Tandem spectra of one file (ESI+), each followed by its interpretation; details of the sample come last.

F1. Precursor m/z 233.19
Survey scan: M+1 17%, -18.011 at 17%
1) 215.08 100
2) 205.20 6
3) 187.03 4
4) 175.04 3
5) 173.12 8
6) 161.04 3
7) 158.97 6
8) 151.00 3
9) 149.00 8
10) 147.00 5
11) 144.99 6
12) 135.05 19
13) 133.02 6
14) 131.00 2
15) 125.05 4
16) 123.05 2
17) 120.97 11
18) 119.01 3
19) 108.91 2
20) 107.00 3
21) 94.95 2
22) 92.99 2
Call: Tentative composition C16H25O+. This spectrum alone may not be enough to confirm it. tR 88.7 min. CE 35.

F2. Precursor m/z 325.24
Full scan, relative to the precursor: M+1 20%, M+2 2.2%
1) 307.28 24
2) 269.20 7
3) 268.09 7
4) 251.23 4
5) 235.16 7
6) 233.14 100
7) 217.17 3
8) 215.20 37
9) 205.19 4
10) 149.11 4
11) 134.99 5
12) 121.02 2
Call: Tentative composition C19H33O4+. This spectrum alone may not be enough to confirm it. tR 88.9 min. CE 35.

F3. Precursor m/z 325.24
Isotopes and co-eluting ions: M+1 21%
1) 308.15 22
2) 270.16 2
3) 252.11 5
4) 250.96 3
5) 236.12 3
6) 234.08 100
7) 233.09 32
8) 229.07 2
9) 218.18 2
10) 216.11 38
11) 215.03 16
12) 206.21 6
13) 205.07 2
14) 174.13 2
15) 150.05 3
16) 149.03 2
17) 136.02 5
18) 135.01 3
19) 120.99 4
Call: Tentative composition C19H33O4+. This spectrum alone may not be enough to confirm it. tR 88.6 min. CE 35.

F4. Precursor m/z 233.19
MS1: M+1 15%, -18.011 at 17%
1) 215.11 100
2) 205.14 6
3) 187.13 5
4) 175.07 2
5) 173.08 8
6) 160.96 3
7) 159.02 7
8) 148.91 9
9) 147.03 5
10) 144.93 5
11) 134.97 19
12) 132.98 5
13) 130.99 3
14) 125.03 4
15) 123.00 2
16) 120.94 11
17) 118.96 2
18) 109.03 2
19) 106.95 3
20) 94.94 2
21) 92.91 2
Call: Tentative composition C16H25O+. This spectrum alone may not be enough to confirm it. tR 88.7 min. CE 35.

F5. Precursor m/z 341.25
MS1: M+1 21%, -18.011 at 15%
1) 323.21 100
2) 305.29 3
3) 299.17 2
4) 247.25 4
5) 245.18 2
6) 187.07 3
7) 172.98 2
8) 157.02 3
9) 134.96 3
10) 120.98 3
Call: Tentative composition C23H33O2+. This spectrum alone may not be enough to confirm it. tR 89.2 min. CE 35.

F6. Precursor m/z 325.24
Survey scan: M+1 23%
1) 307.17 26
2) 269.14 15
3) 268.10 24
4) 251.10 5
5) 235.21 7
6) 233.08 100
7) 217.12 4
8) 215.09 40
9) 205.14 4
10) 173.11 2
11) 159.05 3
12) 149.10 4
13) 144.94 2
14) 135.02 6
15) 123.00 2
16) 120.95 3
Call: Tentative composition C19H33O4+. This spectrum alone may not be enough to confirm it. tR 88.9 min. CE 35.

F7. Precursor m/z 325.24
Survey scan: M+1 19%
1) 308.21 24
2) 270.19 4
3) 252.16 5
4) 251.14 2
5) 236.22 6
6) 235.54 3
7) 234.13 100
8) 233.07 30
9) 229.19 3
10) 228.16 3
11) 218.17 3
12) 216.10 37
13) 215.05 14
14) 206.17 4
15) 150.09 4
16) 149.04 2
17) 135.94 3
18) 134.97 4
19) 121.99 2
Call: Tentative composition C19H33O4+. This spectrum alone may not be enough to confirm it. tR 88.4 min. CE 35.

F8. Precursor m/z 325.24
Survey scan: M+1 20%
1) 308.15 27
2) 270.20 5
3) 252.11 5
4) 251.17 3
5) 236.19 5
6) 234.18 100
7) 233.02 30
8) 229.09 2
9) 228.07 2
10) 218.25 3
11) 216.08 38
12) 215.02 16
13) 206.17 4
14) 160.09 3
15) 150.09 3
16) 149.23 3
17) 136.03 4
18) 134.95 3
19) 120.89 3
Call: Tentative composition C19H33O4+. This spectrum alone may not be enough to confirm it. tR 88.5 min. CE 35.

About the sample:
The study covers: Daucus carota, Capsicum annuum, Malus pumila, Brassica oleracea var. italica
Instrument: LTQ-FT (Thermo Fisher Scientific)
Run details: isolate: KDRI2022_SE62_KP013; organism: Spinacia oleracea; tissue: shoot
Data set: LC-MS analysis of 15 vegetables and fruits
